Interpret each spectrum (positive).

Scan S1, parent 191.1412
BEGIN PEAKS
191.1417 (I=100) precursor,
175.1099 (I=46),
147.0797 (I=40) C10H11O+ loss of C3H8,
161.0949 (I=31) C11H13O+ loss of C2H6,
107.0474 (I=17),
176.1167 (I=14),
133.0634 (I=14) C9H9O+ loss of C4H10,
117.0697 (I=11) C9H9+ loss of C4H10O,
163.1087 (I=10),
135.0815 (I=9) C9H11O+ loss of C4H8
END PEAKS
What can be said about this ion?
Best ion formula, uncertain: C13H19O+. This scan alone may not settle the call. tR 410 s.

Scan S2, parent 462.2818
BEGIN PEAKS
462.2799 (I=100) precursor,
181.1192 (I=50) C9H18NaO2+,
167.9954 (I=34),
208.1327 (I=32) C12H18NO2+,
418.2015 (I=28),
161.0382 (I=22),
123.0801 (I=21) C8H11O+,
150.1239 (I=19) C8H17NNa+,
133.1001 (I=18) C10H13+,
95.0838 (I=18)
END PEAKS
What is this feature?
Best ion formula, uncertain: C24H41NNaO6+. tR 413 s.

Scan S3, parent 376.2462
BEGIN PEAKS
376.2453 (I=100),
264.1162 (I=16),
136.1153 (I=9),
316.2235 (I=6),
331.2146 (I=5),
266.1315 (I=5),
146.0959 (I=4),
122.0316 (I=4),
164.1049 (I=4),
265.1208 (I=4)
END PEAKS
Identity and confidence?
Best ion formula, uncertain: C20H35NNaO4+. This scan alone may not settle the call. tR 414 s.

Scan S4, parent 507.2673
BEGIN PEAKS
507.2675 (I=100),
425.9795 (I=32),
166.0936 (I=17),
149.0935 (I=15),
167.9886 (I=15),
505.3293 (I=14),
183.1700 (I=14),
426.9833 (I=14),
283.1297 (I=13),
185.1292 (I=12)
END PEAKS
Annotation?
Best ion formula, uncertain: C29H40NaO6+. Another ion of the same compound would help confirm this. tR 425 s.

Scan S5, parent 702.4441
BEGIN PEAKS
211.1338 (I=100) C12H19O3+,
229.1398 (I=62),
129.0563 (I=41),
357.1886 (I=35) C18H29O7+,
457.2834 (I=34),
439.2765 (I=33),
147.0612 (I=24),
230.1491 (I=23),
329.2298 (I=21) C18H33O5+,
685.3994 (I=18)
END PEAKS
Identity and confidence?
Best ion formula, uncertain: C36H64NO12+. This scan alone may not settle the call. tR 435 s.

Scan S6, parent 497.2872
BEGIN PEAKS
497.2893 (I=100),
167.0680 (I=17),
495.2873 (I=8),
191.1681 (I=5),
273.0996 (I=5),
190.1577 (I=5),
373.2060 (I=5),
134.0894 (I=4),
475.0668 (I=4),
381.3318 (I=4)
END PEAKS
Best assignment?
Best ion formula, uncertain: C28H42NaO6+. Another ion of the same compound would help confirm this. tR 439 s.

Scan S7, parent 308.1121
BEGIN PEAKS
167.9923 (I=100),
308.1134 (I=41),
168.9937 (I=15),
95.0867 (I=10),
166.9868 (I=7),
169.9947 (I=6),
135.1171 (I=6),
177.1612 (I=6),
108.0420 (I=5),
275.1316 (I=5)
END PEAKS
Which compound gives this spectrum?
Likely metal adduct ion. tR 443 s.

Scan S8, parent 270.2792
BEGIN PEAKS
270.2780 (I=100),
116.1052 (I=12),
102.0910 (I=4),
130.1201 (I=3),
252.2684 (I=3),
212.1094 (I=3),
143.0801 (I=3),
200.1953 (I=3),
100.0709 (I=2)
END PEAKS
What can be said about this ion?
Likely formula C17H35NO ([M+H]+, ion C17H36NO+). tR 445 s.

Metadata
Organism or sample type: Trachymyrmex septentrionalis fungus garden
Acquired on: maXis
Study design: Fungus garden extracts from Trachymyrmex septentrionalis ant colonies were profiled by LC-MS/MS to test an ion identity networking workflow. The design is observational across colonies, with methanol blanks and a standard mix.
Extract: dichloromethane-methanol 2:1
Latitude and longitude as deposited: 34.39 N, 79.00 W
Material: fungus garden
Method: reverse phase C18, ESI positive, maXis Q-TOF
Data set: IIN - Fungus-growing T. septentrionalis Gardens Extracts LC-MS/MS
